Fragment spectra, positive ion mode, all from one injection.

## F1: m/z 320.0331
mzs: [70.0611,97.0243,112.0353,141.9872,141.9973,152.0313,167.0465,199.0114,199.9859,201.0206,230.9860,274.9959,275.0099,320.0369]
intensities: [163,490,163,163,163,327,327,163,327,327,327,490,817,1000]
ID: Ion formula C8H15N3NaO5S2+; adduct and structure open. Class: Carboxylic acids and derivatives. Another ion of the same compound would help confirm this. (p = 0.98). RT 7.2 min.
Peak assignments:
320.0369 = precursor
230.9860 = C5H8N2NaO3S2+ loss of C3H7NO2
141.9872 = C3N3O4+ loss of C5H15NaOS2
112.0353 = C3H7NNaO2+

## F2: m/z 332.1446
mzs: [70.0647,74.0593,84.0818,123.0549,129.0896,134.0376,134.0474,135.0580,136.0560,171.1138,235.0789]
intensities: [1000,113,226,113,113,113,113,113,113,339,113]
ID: Ranked ion formulas (unconfirmed): C17H22N3O2S+ (score 0.13, explains 100%). Low-mass fragments fit 84.0818 C5H10N+, 74.0593 C3H8NO+, 70.0647 C4H8N+. Possible markers: 84.0818 (lysine or pipecolate immonium), 70.0647 (proline immonium). RT 7.2 min.

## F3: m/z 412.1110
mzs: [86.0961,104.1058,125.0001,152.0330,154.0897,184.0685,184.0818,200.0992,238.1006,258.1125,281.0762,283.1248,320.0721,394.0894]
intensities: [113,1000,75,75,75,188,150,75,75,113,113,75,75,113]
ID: Low-mass fragments fit 104.1058 C5H14NO+, 86.0961 C5H12N+. Possible markers: 104.1058 (choline). RT 7.2 min.

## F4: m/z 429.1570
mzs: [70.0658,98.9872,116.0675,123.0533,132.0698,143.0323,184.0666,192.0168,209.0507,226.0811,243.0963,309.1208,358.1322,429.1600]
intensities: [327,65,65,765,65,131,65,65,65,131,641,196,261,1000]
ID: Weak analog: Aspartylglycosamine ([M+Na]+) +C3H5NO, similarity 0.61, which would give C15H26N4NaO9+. Low-mass fragments fit 70.0658 C4H8N+. Possible markers: 70.0658 (proline immonium). RT 7.2 min.

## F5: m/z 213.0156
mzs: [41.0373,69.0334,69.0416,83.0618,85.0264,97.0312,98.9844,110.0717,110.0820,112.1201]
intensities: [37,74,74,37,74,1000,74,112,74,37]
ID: Ion formula C5H10O7P+; adduct and structure open. Much of the strong signal is not assigned to this ion. RT 7.2 min.

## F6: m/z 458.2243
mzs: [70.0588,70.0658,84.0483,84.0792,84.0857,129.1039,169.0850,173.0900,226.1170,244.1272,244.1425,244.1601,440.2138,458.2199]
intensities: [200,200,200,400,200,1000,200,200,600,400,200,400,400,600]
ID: Losses from the precursor: H2O to 440.2138. Low-mass fragments fit 84.0792 C5H10N+, 70.0658 C4H8N+. Possible markers: 84.0792 (lysine or pipecolate immonium), 70.0658 (proline immonium). RT 7.2 min.

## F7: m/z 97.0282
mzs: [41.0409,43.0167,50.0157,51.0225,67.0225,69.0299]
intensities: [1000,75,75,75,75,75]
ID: Ion formula probably C5H5O2+. May be an in-source fragment. Much of the strong signal is not assigned to this ion. RT 7.2 min.

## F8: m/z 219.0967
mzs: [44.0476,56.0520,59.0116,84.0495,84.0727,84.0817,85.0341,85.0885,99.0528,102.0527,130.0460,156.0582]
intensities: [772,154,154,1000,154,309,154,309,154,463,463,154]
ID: Low-mass fragments fit 84.0817 C5H10N+, 59.0116 C2H3O2+. Possible markers: 84.0817 (lysine or pipecolate immonium). RT 7.2 min.

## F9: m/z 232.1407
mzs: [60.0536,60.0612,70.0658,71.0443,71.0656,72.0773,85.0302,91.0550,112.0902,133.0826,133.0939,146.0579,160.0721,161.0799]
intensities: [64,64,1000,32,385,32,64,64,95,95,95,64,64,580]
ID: Low-mass fragments fit 70.0658 C4H8N+. Possible markers: 70.0658 (proline immonium). The spectrum may be mixed. RT 7.2 min.

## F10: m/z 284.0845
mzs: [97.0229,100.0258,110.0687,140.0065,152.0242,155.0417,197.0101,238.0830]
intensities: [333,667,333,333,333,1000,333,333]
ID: C9H15N3NaO6+; most likely C9H15N3O6 as [M+Na]+. No structure assigned. Another ion of the same compound would help confirm this. (p = 0.79). RT 7.2 min.
Peak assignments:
155.0417 = C4H8N2NaO3+ loss of C5H7NO3
110.0687 = C3H9N3Na+ loss of C6H6O6

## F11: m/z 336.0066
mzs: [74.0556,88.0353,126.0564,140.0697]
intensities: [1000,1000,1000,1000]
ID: Ion formula probably C8H15KN3O5S2+. Class: Carboxylic acids and derivatives. Another ion of the same compound would help confirm this. (p = 0.89). RT 7.2 min.
Peak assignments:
140.0697 = C7H10NO2+ loss of CH5KN2O3S2

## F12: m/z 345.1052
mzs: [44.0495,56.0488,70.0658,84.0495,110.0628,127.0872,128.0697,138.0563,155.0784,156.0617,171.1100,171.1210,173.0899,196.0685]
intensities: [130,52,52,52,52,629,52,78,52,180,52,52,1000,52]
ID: C10H22N2O9P+; most likely C10H21N2O9P as [M+H]+. No structure assigned. Much of the strong signal is not assigned to this ion. RT 7.2 min.

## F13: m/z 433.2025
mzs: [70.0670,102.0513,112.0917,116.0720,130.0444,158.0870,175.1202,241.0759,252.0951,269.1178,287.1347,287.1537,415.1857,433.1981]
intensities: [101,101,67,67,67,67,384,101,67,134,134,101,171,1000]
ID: Not annotated. RT 7.2 min.

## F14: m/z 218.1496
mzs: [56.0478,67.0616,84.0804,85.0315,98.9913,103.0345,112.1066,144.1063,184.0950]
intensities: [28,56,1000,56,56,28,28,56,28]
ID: Ion formula probably C9H20N3O3+. (p = 0.73). RT 7.2 min.
Peak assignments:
84.0804 = C5H10N+ loss of C4H10N2O3

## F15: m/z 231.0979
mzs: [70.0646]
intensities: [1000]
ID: Ion formula probably C9H15N2O5+. This scan alone may not settle the call. (p = 0.73). RT 7.2 min.
Peak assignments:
70.0646 = C4H8N+ loss of C5H7NO5

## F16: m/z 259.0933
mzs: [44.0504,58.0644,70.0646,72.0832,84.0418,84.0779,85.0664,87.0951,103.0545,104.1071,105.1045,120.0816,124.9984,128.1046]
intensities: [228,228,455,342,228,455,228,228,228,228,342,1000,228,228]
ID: Ion formula probably C10H15N2O6+. Another ion of the same compound would help confirm this. RT 7.2 min.

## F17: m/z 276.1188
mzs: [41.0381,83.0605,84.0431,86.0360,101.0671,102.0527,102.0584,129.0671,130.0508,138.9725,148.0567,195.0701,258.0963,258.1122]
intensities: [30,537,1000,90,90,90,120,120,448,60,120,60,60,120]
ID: Tentatively gamma-Glutamylglutamine, NC(=O)CCC(NC(=O)CCC(N)C(=O)O)C(=O)O or a related isomer (C10H17N3O6, [M+H]+). Class: Carboxylic acids and derivatives. (p = 0.57). RT 7.2 min.
Peak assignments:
130.0508 = C5H8NO3+ loss of C5H10N2O3
84.0431 = C4H6NO+ loss of C6H12N2O5
83.0605 = C4H7N2+ loss of C6H11NO6
Candidates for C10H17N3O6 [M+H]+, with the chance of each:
gamma-Glutamylglutamine, NC(=O)CCC(NC(=O)CCC(N)C(=O)O)C(=O)O 14%
Gln-Glu, NC(=O)CCC(N)C(=O)NC(CCC(=O)O)C(=O)O 14%
Glu-Gln, NC(=O)CCC(NC(=O)C(N)CCC(=O)O)C(=O)O 3%
not listed 69%

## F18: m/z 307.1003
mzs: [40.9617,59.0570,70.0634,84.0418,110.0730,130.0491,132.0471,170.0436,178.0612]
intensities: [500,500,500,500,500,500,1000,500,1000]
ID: C11H16N4NaO5+; most likely C11H16N4O5 as [M+Na]+. No structure assigned. Class: Carboxylic acids and derivatives. Another ion of the same compound would help confirm this. (p = 0.93). RT 7.2 min.
Peak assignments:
178.0612 = C8H8N3O2+ loss of C3H8NNaO3
170.0436 = C7H8NO4+ loss of C4H8N3NaO
130.0491 = C5H8NO3+ loss of C6H8N3NaO2
84.0418 = C2H7NNaO+

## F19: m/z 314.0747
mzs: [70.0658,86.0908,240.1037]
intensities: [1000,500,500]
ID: C10H17KN3O6+; most likely C10H17N3O6 as [M+K]+. No structure assigned. Class: Carboxylic acids and derivatives. Another ion of the same compound would help confirm this. (p = 0.91). RT 7.2 min.
Peak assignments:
70.0658 = C4H8N+

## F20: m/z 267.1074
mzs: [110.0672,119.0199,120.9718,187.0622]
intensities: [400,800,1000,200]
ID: Ion formula C11H15N4O4+; adduct and structure open. Another ion of the same compound would help confirm this. The spectrum may be mixed. RT 7.2 min.

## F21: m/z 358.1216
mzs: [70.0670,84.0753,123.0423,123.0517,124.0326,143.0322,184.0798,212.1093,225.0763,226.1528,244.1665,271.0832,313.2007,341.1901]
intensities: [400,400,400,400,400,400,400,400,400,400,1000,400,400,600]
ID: Ion formula probably C12H21N3NaO8+. Another ion of the same compound would help confirm this. The spectrum may be mixed. RT 7.2 min.

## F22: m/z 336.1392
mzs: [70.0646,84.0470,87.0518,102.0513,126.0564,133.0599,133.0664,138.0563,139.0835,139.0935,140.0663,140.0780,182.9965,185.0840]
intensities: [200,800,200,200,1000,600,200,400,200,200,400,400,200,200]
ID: Ion formula probably C12H22N3O8+. The spectrum may be mixed. RT 7.2 min.

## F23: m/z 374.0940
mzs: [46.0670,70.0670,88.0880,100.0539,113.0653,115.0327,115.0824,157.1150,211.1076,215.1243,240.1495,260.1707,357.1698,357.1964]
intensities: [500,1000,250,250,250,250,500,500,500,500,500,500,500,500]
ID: Ion formula probably C12H21KN3O8+. Another ion of the same compound would help confirm this. Much of the strong signal is not assigned to this ion. The spectrum may be mixed. RT 7.2 min.

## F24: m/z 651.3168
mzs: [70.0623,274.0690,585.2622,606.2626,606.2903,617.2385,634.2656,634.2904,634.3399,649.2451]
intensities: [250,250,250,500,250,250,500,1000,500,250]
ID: Losses from the precursor: NH3 to 634.2904, C2H7N to 606.2626. RT 7.2 min.

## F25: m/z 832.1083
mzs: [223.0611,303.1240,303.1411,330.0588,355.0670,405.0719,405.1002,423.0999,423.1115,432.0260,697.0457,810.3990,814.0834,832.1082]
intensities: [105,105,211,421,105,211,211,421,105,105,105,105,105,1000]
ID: [M+Na]+ of C23H38N7O17P3S; best candidate, uncertain: Acetyl-CoA, CC(=O)SCCNC(=O)CCNC(=O)C(O)C(C)(C)COP(=O)(O)OP(=O)(O)OCC1OC(n2cnc3c(N)ncnc32)C(O)C1OP(=O)(O)O. This scan alone may not settle the call. (p = 0.68) The spectrum may be mixed. RT 7.2 min.
Candidates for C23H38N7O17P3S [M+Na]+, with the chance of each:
Acetyl-CoA, CC(=O)SCCNC(=O)CCNC(=O)C(O)C(C)(C)COP(=O)(O)OP(=O)(O)OCC1OC(n2cnc3c(N)ncnc32)C(O)C1OP(=O)(O)O 68%
not listed 32%

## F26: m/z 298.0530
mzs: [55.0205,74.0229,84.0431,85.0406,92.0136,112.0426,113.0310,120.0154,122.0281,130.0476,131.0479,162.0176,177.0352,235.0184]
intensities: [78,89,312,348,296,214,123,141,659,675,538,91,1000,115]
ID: Ion formula C8H16N3O5S2+; adduct and structure open. Class: Carboxylic acids and derivatives. (p = 1.00). RT 7.3 min.
Peak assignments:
235.0184 = C7H11N2O3S2+ loss of CH5NO2
122.0281 = C3H8NO2S+ loss of C5H8N2O3S
85.0406 = C3H5N2O+
84.0431 = C4H6NO+
74.0229 = C2H4NO2+

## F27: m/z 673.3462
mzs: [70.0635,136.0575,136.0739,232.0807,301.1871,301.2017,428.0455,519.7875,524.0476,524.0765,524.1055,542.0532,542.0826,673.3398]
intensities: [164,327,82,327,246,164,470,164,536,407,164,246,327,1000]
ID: Not annotated. The spectrum may be mixed. RT 7.3 min.

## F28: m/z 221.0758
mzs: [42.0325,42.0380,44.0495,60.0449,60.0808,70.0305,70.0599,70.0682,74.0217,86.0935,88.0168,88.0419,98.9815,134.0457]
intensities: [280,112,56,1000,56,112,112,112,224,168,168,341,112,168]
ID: Low-mass fragments fit 60.0808 C3H10N+, 60.0449 C2H6NO+, 44.0495 C2H6N+, 42.0325 C2H4N+. RT 7.3 min.

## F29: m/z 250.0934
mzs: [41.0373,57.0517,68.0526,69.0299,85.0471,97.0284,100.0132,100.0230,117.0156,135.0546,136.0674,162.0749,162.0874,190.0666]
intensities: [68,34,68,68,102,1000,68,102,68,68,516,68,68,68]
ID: Ion formula C10H12N5O3+; adduct and structure open. This scan alone may not settle the call. (p = 0.97). RT 7.3 min.
Peak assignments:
135.0546 = C7H7N2O+ loss of C3H5N3O2
97.0284 = C5H5O2+ loss of C5H7N5O
41.0373 = C3H5+
Candidates, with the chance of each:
Adenosine, Nc1ncnc2c1ncn2C1OC(CO)C(O)C1O as [M+H-H2O]+ 30%
Nc1ncnc2c1ncn2C1OC(CO)=CC1O as [M+H]+ 5%
not listed 65%

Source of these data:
Organism or sample type: Homo sapiens
Mass spectrometer: ABI Sciex 6600 TripleTOF
Material: Cultured cells
Genotype: wild type
Strain: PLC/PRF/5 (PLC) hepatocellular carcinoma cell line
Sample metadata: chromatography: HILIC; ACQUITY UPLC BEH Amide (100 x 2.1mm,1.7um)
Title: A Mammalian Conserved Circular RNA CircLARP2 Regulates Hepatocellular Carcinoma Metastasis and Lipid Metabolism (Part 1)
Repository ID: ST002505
